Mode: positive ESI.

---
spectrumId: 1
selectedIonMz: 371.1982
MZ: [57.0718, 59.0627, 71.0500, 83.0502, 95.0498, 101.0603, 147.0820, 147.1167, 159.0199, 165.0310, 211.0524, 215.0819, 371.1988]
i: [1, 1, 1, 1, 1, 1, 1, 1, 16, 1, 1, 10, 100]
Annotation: Likely metal adduct ion. Observed at 1.3 min.

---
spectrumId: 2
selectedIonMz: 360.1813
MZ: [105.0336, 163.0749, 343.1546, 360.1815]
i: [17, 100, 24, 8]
ion: ["C7H5O+", "C10H11O2+", "C20H23O5+", "precursor"]
Annotation: [M+NH4]+ of C20H22O5; a weak lead is Di(propylene glycol) dibenzoate, CC(COCC(C)OC(=O)c1ccccc1)OC(=O)c1ccccc1 or something close to it. Observed at 0.9 min.
Chance of each structure for C20H22O5 [M+NH4]+: 40% Di(propylene glycol) dibenzoate, CC(COCC(C)OC(=O)c1ccccc1)OC(=O)c1ccccc1; 8% 3-(3-benzoyloxypropoxy)propyl benzoate, O=C(OCCCOCCCOC(=O)c1ccccc1)c1ccccc1; 4% 2-(2-benzoyloxypropoxy)propyl benzoate, CC(COC(=O)c1ccccc1)OCC(C)OC(=O)c1ccccc1; 3% 2-(1-benzoyloxypropan-2-yloxy)propyl benzoate, CC(COC(=O)c1ccccc1)OC(C)COC(=O)c1ccccc1; 45% not listed

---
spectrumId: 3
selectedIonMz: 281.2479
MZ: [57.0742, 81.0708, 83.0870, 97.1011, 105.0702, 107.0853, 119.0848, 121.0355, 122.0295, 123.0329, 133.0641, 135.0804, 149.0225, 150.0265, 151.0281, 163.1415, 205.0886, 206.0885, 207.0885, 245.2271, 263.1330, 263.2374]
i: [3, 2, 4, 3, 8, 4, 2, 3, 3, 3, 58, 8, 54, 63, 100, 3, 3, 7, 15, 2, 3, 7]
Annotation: Tentative composition C18H33O2+. This ion alone may not settle the call. Much of the strong signal is not assigned to this ion. Observed at 1.0 min.

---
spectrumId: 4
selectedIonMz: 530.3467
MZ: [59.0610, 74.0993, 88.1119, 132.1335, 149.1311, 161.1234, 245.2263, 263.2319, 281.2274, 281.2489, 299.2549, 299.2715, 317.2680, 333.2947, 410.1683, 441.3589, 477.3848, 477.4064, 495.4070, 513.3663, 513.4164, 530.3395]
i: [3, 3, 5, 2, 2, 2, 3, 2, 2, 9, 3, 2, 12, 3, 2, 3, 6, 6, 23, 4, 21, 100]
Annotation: By mass alone: 88.1119 C5H14N+, 59.0610 C2H7N2+. No confident formula. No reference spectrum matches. Observed at 1.1 min.

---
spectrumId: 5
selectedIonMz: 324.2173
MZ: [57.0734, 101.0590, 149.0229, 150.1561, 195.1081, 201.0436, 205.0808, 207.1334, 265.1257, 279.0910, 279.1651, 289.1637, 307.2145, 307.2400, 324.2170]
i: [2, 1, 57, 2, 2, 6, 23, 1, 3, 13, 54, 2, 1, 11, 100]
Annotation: Ion formula C18H30NO4+; adduct and structure open. This scan alone may not settle the call. Observed at 1.2 min.

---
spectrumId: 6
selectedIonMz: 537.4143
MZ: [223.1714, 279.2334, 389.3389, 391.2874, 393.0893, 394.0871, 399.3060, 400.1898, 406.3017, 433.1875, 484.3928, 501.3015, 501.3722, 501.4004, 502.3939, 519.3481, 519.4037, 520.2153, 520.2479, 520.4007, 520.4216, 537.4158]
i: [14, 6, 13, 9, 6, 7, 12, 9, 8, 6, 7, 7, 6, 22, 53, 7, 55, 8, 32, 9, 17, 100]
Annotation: Tentative composition C32H57O6+. Observed at 1.1 min.

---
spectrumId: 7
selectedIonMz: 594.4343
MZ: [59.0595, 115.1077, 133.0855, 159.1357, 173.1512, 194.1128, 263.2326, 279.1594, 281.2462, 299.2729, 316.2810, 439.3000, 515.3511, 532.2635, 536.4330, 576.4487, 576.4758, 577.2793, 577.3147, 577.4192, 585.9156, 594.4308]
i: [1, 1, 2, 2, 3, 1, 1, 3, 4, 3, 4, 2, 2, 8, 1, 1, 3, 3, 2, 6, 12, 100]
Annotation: By mass alone: 59.0595 C2H7N2+. No confident formula. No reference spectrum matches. Observed at 1.2 min.

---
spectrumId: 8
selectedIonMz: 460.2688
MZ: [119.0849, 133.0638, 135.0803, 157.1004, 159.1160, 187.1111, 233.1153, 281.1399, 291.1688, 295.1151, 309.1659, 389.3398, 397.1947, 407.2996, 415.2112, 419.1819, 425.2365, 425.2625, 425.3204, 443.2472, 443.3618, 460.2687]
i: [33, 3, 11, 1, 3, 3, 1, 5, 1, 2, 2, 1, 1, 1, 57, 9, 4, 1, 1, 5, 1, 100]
ion: ["C9H11+", "C9H9O+", "C9H11O+", null, "C12H15+", "C13H15O+", null, "C15H21O5+", null, null, null, null, null, null, "C24H31O6+", null, null, null, null, null, null, "precursor"]
Annotation: Tentative composition C26H38NO6+. Observed at 1.1 min.

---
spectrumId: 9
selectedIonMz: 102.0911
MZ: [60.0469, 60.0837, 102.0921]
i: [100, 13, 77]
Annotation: Tentative composition C5H12NO+. Observed at 1.1 min.

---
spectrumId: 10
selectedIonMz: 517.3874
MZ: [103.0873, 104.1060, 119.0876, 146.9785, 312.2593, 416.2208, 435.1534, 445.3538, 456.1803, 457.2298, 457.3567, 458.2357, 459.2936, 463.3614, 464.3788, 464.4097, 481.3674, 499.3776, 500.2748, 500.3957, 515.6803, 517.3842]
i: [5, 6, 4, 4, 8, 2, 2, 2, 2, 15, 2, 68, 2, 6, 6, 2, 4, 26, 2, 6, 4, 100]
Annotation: Precursor loses H2O to 499.3776. By mass alone: 103.0873 C4H11N2O+. No confident formula. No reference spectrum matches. Observed at 1.2 min.

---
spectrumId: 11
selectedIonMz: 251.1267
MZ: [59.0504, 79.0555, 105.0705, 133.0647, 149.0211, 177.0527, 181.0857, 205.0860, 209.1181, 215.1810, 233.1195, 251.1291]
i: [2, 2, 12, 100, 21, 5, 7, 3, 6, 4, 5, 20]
ion: [null, null, "C8H9+", "C9H9O+", "C6H6NaO3+", "C8H10NaO3+", "C10H13O3+", null, "C12H17O3+", null, null, null]
Annotation: Tentative composition C12H20NaO4+. The call may need more than this one scan. Observed at 1.0 min.

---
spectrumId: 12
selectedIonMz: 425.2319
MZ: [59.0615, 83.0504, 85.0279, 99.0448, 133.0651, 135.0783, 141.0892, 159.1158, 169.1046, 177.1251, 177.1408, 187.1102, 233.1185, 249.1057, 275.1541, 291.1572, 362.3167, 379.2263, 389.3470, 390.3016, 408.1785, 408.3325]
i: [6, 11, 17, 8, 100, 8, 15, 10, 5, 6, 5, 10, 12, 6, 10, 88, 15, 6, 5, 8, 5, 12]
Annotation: By mass alone: 99.0448 C5H7O2+, 85.0279 C4H5O2+. No confident formula. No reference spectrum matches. Observed at 1.2 min.

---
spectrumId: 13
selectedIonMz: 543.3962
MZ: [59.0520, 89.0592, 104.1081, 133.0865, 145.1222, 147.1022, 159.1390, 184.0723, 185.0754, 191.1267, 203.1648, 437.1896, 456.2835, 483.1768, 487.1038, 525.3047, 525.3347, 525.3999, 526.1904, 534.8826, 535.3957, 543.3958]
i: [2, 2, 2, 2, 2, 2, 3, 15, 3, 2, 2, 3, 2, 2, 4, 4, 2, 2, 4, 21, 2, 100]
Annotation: By mass alone: 147.1022 C7H15O3+, 133.0865 C6H13O3+, 89.0592 C4H9O2+. No confident formula. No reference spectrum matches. Observed at 0.9 min.

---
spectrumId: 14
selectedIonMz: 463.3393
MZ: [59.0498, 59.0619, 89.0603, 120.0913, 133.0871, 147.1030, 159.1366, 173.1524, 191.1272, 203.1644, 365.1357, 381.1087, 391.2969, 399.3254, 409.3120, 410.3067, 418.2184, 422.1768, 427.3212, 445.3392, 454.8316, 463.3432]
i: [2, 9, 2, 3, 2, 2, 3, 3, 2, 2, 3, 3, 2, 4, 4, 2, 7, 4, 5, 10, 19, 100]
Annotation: By mass alone: 89.0603 C4H9O2+, 59.0498 C3H7O+. No confident formula. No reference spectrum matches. Observed at 0.9 min.

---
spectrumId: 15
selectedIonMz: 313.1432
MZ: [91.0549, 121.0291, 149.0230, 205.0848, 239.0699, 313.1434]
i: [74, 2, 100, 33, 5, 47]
ion: ["C7H7+", null, "C8H5O3+", "C12H13O3+", "C15H11O3+", "precursor"]
Annotation: [M+H]+ of C19H20O4; probably Benzyl butyl phthalate, CCCCOC(=O)c1ccccc1C(=O)OCc1ccccc1 or a near isomer. Likely class: Benzene and substituted derivatives. Observed at 1.1 min.
Chance of each structure for C19H20O4 [M+H]+: 45% Benzyl butyl phthalate, CCCCOC(=O)c1ccccc1C(=O)OCc1ccccc1; 55% not listed

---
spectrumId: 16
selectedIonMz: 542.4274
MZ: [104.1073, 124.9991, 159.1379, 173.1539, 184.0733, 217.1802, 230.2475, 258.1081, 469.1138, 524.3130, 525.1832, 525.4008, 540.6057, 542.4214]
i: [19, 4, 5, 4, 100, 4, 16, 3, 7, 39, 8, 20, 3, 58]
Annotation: Precursor loses NH3 to 525.4008. By mass alone: 104.1073 C5H14NO+. Commonly read as 104.1073 (choline), though other structures fit. No confident formula. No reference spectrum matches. Observed at 1.0 min.

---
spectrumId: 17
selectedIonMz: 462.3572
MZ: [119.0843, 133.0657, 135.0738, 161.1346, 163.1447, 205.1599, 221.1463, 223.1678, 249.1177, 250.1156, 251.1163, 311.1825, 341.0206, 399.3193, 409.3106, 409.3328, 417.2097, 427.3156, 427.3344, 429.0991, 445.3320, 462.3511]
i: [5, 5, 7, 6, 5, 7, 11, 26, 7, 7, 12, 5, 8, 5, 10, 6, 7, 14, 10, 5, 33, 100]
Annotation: Precursor loses NH3 to 445.3320. No confident formula. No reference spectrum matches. Observed at 1.2 min.

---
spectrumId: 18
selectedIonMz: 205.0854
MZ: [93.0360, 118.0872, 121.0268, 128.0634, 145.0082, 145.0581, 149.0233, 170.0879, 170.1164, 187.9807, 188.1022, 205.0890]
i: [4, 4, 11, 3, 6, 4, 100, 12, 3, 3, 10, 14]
ion: [null, null, null, null, null, null, "C8H5O3+", null, null, null, null, null]
Annotation: Ion formula C12H13O3+; adduct and structure open. This scan alone may not settle the call. Observed at 1.1 min.

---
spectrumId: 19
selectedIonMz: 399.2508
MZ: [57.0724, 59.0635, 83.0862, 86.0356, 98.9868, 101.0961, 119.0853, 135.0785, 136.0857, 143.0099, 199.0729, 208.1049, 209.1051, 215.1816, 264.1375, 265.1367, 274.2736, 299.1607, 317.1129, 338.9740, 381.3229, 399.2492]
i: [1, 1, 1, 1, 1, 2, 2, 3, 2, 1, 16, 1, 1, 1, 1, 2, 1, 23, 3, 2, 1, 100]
ion: [null, null, "C6H11+", null, null, "C6H13O+ from *CCOCCCC", "C9H11+", null, null, "C2H8O5P+", "C6H16O5P+", null, null, null, null, null, null, "C12H28O6P+ from *OP(=O)(OCCOCCCC)OCCOCCCC", null, null, null, "precursor"]
Annotation: Likely Tri(butoxyethyl)phosphate, CCCCOCCOP(=O)(OCCOCCCC)OCCOCCCC (C18H39O7P, [M+H]+). Observed at 1.2 min.
Chance of each structure for C18H39O7P [M+H]+: 81% Tri(butoxyethyl)phosphate, CCCCOCCOP(=O)(OCCOCCCC)OCCOCCCC; 19% not listed

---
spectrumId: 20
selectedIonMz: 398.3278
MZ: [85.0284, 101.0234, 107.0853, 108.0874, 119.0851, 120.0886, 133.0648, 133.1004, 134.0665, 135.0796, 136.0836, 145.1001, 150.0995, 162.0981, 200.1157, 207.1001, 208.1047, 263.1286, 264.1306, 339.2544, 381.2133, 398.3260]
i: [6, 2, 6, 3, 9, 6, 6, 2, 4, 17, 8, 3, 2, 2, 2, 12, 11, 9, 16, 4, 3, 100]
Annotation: Tentative composition C23H44NO4+. Observed at 1.2 min.

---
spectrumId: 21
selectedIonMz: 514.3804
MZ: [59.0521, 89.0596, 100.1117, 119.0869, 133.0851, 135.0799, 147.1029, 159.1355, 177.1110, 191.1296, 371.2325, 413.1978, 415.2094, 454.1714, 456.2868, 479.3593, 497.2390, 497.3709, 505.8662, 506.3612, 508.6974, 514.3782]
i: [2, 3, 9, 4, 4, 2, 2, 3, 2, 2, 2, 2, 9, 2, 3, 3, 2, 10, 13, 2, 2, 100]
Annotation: By mass alone: 100.1117 C6H14N+, 89.0596 C4H9O2+. Commonly read as 89.0596 (polyethylene glycol unit), though other structures fit. No confident formula. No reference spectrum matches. Observed at 0.9 min.

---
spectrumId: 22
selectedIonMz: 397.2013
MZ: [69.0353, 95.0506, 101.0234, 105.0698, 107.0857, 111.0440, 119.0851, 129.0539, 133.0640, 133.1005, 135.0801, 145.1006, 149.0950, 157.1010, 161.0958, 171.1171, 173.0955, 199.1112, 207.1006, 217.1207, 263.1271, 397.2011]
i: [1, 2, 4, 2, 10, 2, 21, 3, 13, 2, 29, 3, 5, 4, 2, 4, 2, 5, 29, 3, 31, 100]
ion: [null, null, "C4H5O3+", "C8H9+", "C8H11+", "C6H7O2+", "C9H11+", "C6H9O3+", "C9H9O+", "C10H13+", "C9H11O+", "C11H13+", null, "C12H13+", "C11H13O+", "C13H15+", "C12H13O+", "C14H15O+", "C12H15O3+", null, "C15H19O4+", "precursor"]
Annotation: Tentative composition C24H29O5+. Observed at 1.2 min.
Chance of each structure for C24H30O6 [M+H-H2O]+: 10% Dimethyldibenzylidene sorbitol, Cc1ccc(C2OC3COC(c4ccc(C)c(C)c4)OC3C(C(O)CO)O2)cc1C; 3% Cc1cc(C)cc(C2OC3COC(c4cc(C)cc(C)c4)OC3C(C(O)CO)O2)c1; 87% not listed

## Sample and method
Study design: Serum from people with fatty liver disease (NAFLD/NASH) was collected at baseline and after 1 and 12 months of subcutaneous leptin treatment. The study asks how the serum metabolome changes during leptin administration.
Run type: pooled QC
Method: positive mode QTOF
Data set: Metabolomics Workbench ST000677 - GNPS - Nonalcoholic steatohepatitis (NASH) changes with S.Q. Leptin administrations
